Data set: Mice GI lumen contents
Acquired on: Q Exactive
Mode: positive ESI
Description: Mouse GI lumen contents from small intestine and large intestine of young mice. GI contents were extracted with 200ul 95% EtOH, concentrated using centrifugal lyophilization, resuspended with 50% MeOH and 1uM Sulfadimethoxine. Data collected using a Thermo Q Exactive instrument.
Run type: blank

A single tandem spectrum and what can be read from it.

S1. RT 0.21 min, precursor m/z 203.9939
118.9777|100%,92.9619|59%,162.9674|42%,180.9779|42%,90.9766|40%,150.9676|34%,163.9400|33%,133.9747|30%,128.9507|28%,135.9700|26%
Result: Likely inorganic or metal-containing ion.
